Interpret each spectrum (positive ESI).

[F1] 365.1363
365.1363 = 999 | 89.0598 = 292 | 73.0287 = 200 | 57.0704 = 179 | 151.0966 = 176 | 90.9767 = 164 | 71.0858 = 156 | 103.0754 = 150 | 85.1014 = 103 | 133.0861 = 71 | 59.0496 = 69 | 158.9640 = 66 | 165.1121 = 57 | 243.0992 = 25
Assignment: By mass alone: 89.0598 C4H9O2+, 85.1014 C6H13+, 73.0287 C3H5O2+, 71.0858 C5H11+, 59.0496 C3H7O+, 57.0704 C4H9+. No confident formula. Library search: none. Retention time: 5.1 min.

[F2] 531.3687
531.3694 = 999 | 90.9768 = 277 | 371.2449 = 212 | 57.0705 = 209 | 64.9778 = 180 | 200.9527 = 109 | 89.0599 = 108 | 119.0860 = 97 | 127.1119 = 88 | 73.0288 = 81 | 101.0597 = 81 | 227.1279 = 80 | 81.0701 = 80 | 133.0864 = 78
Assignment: By mass alone: 133.0864 C6H13O3+, 119.0860 C9H11+, 89.0599 C4H9O2+, 81.0701 C6H9+, 73.0288 C3H5O2+, 57.0705 C4H9+. No confident formula. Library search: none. Retention time: 5.1 min.

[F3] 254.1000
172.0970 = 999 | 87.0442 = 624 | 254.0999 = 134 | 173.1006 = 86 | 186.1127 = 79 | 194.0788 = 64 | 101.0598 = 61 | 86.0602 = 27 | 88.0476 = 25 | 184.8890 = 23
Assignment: [M+Na]+ of C10H17NO5; best candidate, uncertain: 2-[acetyl(2-acetyloxyethyl)amino]ethyl acetate, CC(=O)OCCN(CCOC(C)=O)C(C)=O. Retention time: 5.1 min.
Candidates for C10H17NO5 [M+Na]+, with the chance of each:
- 2-[acetyl(2-acetyloxyethyl)amino]ethyl acetate, CC(=O)OCCN(CCOC(C)=O)C(C)=O (65%)
- something else (35%)
Peak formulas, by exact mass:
- 87.0442: C4H7O2+
- 101.0598: C5H9O2+
- 172.0970: C8H14NO3+ loss of C2H3NaO2
- 186.1127: C9H16NO3+ loss of CHNaO2
- 194.0788: C8H13NNaO3+ loss of C2H4O2
- 254.0999: C10H17NNaO5+ (precursor)

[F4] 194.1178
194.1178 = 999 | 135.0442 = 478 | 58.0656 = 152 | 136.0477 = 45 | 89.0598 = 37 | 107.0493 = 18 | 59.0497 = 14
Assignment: [M]+ of C11H16NO2; a weak lead is (4-carboxyphenyl)methyl-trimethylazanium, C[N+](C)(C)Cc1ccc(C(=O)O)cc1 or something close to it. Retention time: 5.1 min.
Candidates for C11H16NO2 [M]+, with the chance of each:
- (4-carboxyphenyl)methyl-trimethylazanium, C[N+](C)(C)Cc1ccc(C(=O)O)cc1 (39%)
- (3-carboxyphenyl)methyl-trimethylazanium, C[N+](C)(C)Cc1cccc(C(=O)O)c1 (6%)
- something else (55%)
Peak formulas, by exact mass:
- 58.0656: C3H8N+
- 135.0442: C8H7O2+ loss of C3H9N
- 194.1178: C11H16NO2+ (precursor)

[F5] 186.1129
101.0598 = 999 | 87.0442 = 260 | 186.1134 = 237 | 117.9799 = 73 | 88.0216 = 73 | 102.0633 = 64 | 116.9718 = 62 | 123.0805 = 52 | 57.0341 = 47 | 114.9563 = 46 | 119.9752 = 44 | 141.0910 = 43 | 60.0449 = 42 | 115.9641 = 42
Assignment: Ion formula probably C9H16NO3+. Retention time: 5.2 min.
Peak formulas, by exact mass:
- 57.0341: C3H5O+
- 60.0449: C2H6NO+
- 87.0442: C4H7O2+ loss of C5H9NO
- 101.0598: C5H9O2+ loss of C4H7NO
- 141.0910: C8H13O2+ loss of CH3NO
- 186.1134: C9H16NO3+ (precursor)

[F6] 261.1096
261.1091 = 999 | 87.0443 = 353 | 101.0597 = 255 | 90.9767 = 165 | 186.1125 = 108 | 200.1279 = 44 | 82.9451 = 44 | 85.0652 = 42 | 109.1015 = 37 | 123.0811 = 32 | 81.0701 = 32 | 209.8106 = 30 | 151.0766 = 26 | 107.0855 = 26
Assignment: By mass alone: 109.1015 C8H13+, 107.0855 C8H11+, 87.0443 C4H7O2+, 85.0652 C5H9O+, 81.0701 C6H9+. No confident formula. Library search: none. Retention time: 5.2 min.

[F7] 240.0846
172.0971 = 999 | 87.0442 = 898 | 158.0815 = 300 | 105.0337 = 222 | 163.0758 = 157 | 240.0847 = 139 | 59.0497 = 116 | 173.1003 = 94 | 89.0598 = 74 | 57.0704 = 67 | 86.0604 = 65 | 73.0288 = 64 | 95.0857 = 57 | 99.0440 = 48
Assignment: By mass alone: 89.0598 C4H9O2+, 87.0442 C4H7O2+, 86.0604 C4H8NO+, 73.0288 C3H5O2+, 59.0497 C3H7O+, 57.0704 C4H9+. No confident formula. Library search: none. Retention time: 5.2 min.

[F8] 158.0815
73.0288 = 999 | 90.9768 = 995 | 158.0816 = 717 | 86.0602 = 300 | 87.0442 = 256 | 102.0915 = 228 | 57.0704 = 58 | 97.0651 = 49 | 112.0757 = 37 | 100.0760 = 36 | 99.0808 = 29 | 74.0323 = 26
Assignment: Ion formula probably C7H12NO3+. Retention time: 5.2 min.
Peak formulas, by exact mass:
- 57.0704: C4H9+
- 73.0288: C3H5O2+ loss of C4H7NO
- 86.0602: C4H8NO+ loss of C3H4O2
- 87.0442: C4H7O2+ loss of C3H5NO
- 97.0651: C6H9O+ loss of CH3NO2
- 102.0915: C5H12NO+ loss of C2O2
- 158.0816: C7H12NO3+ (precursor)

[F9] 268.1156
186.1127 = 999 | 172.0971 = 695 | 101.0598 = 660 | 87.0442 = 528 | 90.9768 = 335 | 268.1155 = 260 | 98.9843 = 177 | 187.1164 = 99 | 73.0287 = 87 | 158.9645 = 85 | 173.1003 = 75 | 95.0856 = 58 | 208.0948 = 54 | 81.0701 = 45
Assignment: Likely formula C11H19NO5 ([M+Na]+, ion C11H19NNaO5+). This ion alone may not settle the call. Retention time: 5.2 min.
Peak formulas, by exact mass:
- 73.0287: C3H5O2+
- 81.0701: C6H9+
- 87.0442: C4H7O2+
- 95.0856: C7H11+
- 101.0598: C5H9O2+
- 172.0971: C8H14NO3+ loss of C3H5NaO2
- 186.1127: C9H16NO3+ loss of C2H3NaO2
- 208.0948: C9H15NNaO3+ loss of C2H4O2
- 268.1155: C11H19NNaO5+ (precursor)

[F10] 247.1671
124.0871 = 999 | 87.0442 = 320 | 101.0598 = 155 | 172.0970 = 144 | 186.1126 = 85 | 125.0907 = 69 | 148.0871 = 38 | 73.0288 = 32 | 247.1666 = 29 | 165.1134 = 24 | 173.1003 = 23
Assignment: Ion formula probably C12H19N6+. This ion alone may not settle the call. Retention time: 5.3 min.
Peak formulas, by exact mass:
- 124.0871: C6H10N3+
- 247.1666: C12H19N6+ (precursor)

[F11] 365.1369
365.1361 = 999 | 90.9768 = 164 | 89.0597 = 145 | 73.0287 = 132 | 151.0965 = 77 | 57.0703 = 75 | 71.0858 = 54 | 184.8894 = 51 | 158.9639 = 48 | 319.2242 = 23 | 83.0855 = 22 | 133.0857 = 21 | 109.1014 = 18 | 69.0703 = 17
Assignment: Ion formula probably C20H22NaO5+. This ion alone may not settle the call. Retention time: 5.3 min.
Peak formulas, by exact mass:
- 57.0703: C4H9+
- 69.0703: C5H9+
- 71.0858: C5H11+
- 73.0287: C3H5O2+
- 83.0855: C6H11+
- 109.1014: C8H13+
- 151.0965: C6H15O4+
- 365.1361: C20H22NaO5+ (precursor)

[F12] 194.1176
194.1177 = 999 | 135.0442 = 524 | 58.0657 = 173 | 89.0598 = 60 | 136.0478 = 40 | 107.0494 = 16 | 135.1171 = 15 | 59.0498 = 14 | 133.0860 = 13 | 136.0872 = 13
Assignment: [M]+ of C11H16NO2; a weak lead is (4-carboxyphenyl)methyl-trimethylazanium, C[N+](C)(C)Cc1ccc(C(=O)O)cc1 or something close to it. Retention time: 5.3 min.
Candidates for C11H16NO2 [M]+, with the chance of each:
- (4-carboxyphenyl)methyl-trimethylazanium, C[N+](C)(C)Cc1ccc(C(=O)O)cc1 (39%)
- (3-carboxyphenyl)methyl-trimethylazanium, C[N+](C)(C)Cc1cccc(C(=O)O)c1 (6%)
- something else (55%)
Peak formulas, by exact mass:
- 58.0657: C3H8N+
- 135.0442: C8H7O2+ loss of C3H9N
- 194.1177: C11H16NO2+ (precursor)

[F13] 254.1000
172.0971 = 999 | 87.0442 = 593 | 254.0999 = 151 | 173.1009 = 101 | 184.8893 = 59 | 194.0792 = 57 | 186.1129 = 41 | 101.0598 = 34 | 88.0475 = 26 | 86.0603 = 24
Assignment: [M+Na]+ of C10H17NO5; best candidate, uncertain: 2-[acetyl(2-acetyloxyethyl)amino]ethyl acetate, CC(=O)OCCN(CCOC(C)=O)C(C)=O. Likely class: Carboxylic acids and derivatives. Retention time: 5.5 min.
Candidates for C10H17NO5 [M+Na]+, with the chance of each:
- 2-[acetyl(2-acetyloxyethyl)amino]ethyl acetate, CC(=O)OCCN(CCOC(C)=O)C(C)=O (65%)
- something else (35%)
Peak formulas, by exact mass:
- 87.0442: C4H7O2+
- 172.0971: C8H14NO3+ loss of C2H3NaO2
- 186.1129: C9H16NO3+ loss of CHNaO2
- 194.0792: C8H13NNaO3+ loss of C2H4O2
- 254.0999: C10H17NNaO5+ (precursor)

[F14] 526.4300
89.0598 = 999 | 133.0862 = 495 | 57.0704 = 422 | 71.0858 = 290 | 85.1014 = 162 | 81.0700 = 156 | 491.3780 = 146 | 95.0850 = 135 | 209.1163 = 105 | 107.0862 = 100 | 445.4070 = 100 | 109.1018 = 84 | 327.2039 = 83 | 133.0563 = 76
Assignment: [M+NH4]+ of C27H56O8; a weak lead is CCCCCCCCCCCCCOCCOCCOCCOCCOCCOCCOCCO or something close to it. Retention time: 5.5 min.
Candidates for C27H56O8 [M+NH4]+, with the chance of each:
- CCCCCCCCCCCCCOCCOCCOCCOCCOCCOCCOCCO (66%)
- CC(C)CCCCCCCCCCOCCOCCOCCOCCOCCOCCOCCO (4%)
- something else (30%)
Peak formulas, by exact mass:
- 57.0704: C4H9+
- 71.0858: C5H11+
- 81.0700: C6H9+
- 85.1014: C6H13+
- 95.0850: C7H11+
- 107.0862: C8H11+
- 109.1018: C8H13+
- 209.1163: C12H17O3+

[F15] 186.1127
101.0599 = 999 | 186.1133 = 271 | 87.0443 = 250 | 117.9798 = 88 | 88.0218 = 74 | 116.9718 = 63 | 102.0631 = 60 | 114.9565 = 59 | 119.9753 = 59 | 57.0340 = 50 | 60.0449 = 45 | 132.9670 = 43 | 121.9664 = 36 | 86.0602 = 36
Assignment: Ion formula probably C9H16NO3+. Retention time: 5.5 min.
Peak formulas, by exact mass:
- 57.0340: C3H5O+
- 60.0449: C2H6NO+
- 87.0443: C4H7O2+ loss of C5H9NO
- 101.0599: C5H9O2+ loss of C4H7NO
- 186.1133: C9H16NO3+ (precursor)

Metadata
Organism or sample type: Homo sapiens
Instrument: Q Exactive
Method: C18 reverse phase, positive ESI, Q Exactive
Material: oral cavity swab
Time: day 1
Extract: ethanol-water (9:1)
